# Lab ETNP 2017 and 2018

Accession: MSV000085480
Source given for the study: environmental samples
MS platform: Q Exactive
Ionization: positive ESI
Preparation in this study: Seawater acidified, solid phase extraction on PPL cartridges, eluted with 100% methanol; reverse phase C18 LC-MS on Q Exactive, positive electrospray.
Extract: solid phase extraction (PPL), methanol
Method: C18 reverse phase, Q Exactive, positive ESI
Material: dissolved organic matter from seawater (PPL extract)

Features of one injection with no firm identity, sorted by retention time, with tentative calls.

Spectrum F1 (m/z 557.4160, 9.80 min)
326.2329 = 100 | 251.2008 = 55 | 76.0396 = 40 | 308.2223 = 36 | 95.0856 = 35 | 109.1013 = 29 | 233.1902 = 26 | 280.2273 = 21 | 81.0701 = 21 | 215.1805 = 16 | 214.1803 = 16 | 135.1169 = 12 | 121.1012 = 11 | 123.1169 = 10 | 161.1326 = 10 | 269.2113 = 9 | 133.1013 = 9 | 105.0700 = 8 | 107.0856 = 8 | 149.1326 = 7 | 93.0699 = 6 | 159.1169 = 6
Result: Tentative formulas, best first: C30H57N2O7+, score 0.76. Assuming C30H57N2O7+: fragments: 326.2329 C18H32NO4+, 308.2223 C18H30NO3+, 280.2273 C17H30NO2+, 269.2113 C16H29O3+, 251.2008 C16H27O2+, 233.1902 C16H25O+, 215.1805 C16H23+, 214.1803 C12H24NO2+, 161.1326 C12H17+, 159.1169 C12H15+, 149.1326 C11H17+, 135.1169 C10H15+, 133.1013 C10H13+, 123.1169 C9H15+, 121.1012 C9H13+, 109.1013 C8H13+, 107.0856 C8H11+, 105.0700 C8H9+, 95.0856 C7H11+, 93.0699 C7H9+, 81.0701 C6H9+, 76.0396 C2H6NO2+.

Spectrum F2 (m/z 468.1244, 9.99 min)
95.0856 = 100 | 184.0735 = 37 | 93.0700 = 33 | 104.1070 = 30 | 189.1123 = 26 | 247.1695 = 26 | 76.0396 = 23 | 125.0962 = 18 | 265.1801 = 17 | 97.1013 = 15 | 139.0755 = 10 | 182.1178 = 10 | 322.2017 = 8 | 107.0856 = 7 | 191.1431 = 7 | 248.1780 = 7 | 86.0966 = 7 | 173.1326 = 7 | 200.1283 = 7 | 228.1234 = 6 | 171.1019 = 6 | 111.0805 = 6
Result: Tentative formulas, best first: C15H28NNaO12P+, score 0.15. Fragments with one fitting formula: 173.1326 C13H17+, 171.1019 C9H15O3+, 139.0755 C8H11O2+, 125.0962 C8H13O+, 111.0805 C7H11O+, 107.0856 C8H11+, 104.1070 C5H14NO+, 97.1013 C7H13+, 95.0856 C7H11+, 93.0700 C7H9+, 86.0966 C5H12N+, 76.0396 C2H6NO2+. Commonly read as 104.1070 (choline), though other structures fit.

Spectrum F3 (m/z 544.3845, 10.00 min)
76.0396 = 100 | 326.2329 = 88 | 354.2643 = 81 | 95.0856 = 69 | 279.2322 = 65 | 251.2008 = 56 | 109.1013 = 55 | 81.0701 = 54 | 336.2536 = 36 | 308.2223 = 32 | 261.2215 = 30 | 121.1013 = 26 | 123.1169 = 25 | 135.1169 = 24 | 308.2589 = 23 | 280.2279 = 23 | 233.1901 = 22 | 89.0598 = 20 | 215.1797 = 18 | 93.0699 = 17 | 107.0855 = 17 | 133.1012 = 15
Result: Best ion formula, uncertain: C29H54NO8+.
Annotated peaks: m/z 76.0396 C2H6NO2+; m/z 81.0701 C6H9+; m/z 93.0699 C7H9+; m/z 95.0856 C7H11+; m/z 107.0855 C8H11+; m/z 109.1013 C8H13+; m/z 121.1013 C9H13+; m/z 123.1169 C9H15+; m/z 133.1012 C10H13+; m/z 135.1169 C10H15+; m/z 215.1797 C16H23+; m/z 233.1901 C16H25O+; m/z 251.2008 C16H27O2+; m/z 261.2215 C18H29O+; m/z 279.2322 C18H31O2+; m/z 280.2279 C17H30NO2+; m/z 308.2223 C18H30NO3+; m/z 308.2589 C19H34NO2+; m/z 326.2329 C18H32NO4+; m/z 336.2536 C20H34NO3+; m/z 354.2643 C20H36NO4+
